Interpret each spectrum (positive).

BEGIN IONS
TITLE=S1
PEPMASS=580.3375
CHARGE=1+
177.112 5 C8H17O4+
150.063 9
149.060 100 C9H9O2+
133.086 17 C6H13O3+
126.022 5
105.034 8 C7H5O+
89.060 31 C4H9O2+
87.044 6 C4H7O2+
80.055 4
73.029 7 C3H5O2+
END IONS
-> [M+NH4]+ of C27H46O12; best candidate, uncertain: O=C(OCCOCCOCCOCCOCCOCCOCCOCCOCCOCCO)c1ccccc1. Class: Benzene and substituted derivatives. Confidence 0.70. Elutes at 2.9 min.
Candidates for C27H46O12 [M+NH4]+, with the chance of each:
O=C(OCCOCCOCCOCCOCCOCCOCCOCCOCCOCCO)c1ccccc1, p=0.70
not listed, p=0.30

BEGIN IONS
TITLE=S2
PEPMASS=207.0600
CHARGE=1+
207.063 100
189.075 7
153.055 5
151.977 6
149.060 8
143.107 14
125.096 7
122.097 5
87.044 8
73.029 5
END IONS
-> By mass alone: 73.029 C3H5O2+. Elutes at 1.0 min.

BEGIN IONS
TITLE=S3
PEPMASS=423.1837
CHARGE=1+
423.184 100 C16H32NaO11+ (precursor)
330.134 3
262.135 3
261.131 43 C10H22NaO6+
239.090 2
209.124 2
209.077 2
187.027 2
180.990 3
140.068 3
END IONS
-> Ion C16H32NaO11+, likely [M+Na]+ of C16H32O11; structure open. Confidence 0.76. Elutes at 1.1 min.
Candidates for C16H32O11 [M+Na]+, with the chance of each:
OCCOCCOCCOCCOCCOC1OC(CO)C(O)C(O)C1O (in silico), p=0.10
not listed, p=0.90

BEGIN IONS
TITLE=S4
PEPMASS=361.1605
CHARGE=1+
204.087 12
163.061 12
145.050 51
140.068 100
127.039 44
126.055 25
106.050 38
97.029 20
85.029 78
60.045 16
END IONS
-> By mass alone: 106.050 C3H8NO3+, 85.029 C4H5O2+, 60.045 C2H6NO+. Elutes at 0.3 min.

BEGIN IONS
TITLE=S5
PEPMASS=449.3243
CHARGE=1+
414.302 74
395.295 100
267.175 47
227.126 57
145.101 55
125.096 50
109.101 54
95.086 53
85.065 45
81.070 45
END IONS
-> Mass differences fit 3 H2O to 395.295. By mass alone: 145.101 C11H13+, 109.101 C8H13+, 95.086 C7H11+, 81.070 C6H9+. Elutes at 3.0 min.

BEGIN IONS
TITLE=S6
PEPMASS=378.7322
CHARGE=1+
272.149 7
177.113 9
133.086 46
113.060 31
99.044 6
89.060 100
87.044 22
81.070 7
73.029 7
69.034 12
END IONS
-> By mass alone: 89.060 C4H9O2+, 87.044 C4H7O2+, 81.070 C6H9+, 73.029 C3H5O2+. Often a marker: 89.060 (polyethylene glycol unit); isomers are possible. Elutes at 2.1 min.

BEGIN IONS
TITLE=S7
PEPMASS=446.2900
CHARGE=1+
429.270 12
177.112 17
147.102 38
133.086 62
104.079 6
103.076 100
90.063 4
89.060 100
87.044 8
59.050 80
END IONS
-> By mass alone: 89.060 C4H9O2+, 87.044 C4H7O2+, 59.050 C3H7O+. Often a marker: 89.060 (polyethylene glycol unit); isomers are possible. Elutes at 2.1 min.

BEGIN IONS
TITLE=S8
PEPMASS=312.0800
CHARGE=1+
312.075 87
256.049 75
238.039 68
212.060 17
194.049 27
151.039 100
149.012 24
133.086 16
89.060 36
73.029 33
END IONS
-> By mass alone: 89.060 C4H9O2+, 73.029 C3H5O2+. Often a marker: 89.060 (polyethylene glycol unit); isomers are possible. Elutes at 1.3 min.

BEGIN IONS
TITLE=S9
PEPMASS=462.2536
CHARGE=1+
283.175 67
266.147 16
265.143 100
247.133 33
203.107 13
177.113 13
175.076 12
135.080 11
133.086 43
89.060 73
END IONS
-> By mass alone: 89.060 C4H9O2+. Often a marker: 89.060 (polyethylene glycol unit); isomers are possible. Elutes at 1.5 min.

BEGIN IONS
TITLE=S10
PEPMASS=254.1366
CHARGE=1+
254.137 17 C11H21NNaO4+ (precursor)
237.073 9
219.122 10
196.066 12
195.063 100 C8H12NaO4+ (C3H9N lost)
161.030 20
131.070 17 C6H11O3+
87.044 91 C4H7O2+
81.070 10 C6H9+
57.070 8 C4H9+
END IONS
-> Ion C11H21NNaO4+, likely [M+Na]+ of C11H21NO4; structure open. Confidence 0.71. Elutes at 0.8 min.

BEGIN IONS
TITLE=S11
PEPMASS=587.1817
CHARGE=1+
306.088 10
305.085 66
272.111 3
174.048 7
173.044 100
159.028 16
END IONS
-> Best ion formula, uncertain: C22H28N8NaO10+. Confidence 0.59. Elutes at 0.5 min.

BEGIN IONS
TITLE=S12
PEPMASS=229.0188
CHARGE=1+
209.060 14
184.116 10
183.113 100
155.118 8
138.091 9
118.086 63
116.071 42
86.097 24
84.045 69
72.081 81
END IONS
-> No annotation. Elutes at 1.1 min.

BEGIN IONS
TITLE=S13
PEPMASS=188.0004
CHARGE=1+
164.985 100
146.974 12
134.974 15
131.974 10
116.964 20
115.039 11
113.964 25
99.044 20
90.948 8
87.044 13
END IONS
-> Likely inorganic or metal-containing ion. Confidence 0.80. Elutes at 0.6 min.

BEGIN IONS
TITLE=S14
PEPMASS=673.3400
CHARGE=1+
673.339 100 C28H58KO15+ (precursor)
655.867 7
205.049 12
181.050 94 C9H9O4+
149.097 9 C10H13O+
133.086 39 C6H13O3+ (*CCOCCOCCO)
119.086 7 C9H11+
118.087 12
89.060 90 C4H9O2+ (*CCOCCO)
87.044 29 C4H7O2+
END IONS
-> Likely HO-PEG14-OH, OCCOCCOCCOCCOCCOCCOCCOCCOCCOCCOCCOCCOCCOCCO (C28H58O15, [M+K]+). Class: Organooxygen compounds. This ion alone may not settle the call. Confidence 0.71. Elutes at 2.2 min.

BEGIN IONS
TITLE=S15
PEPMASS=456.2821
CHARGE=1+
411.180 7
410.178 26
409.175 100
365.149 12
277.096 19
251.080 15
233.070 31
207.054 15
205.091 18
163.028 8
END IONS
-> Best ion formula, uncertain: C20H42NO10+. This ion alone may not settle the call. Some main peaks are unassigned, so the spectrum may be mixed. Elutes at 1.8 min.

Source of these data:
Organism or sample type: Homo sapiens
Acquired on: Q Exactive
Run details: time: day 4; method: C18 reverse phase, positive ESI, Q Exactive; material: feces; extract: ethanol-water (9:1)
Repository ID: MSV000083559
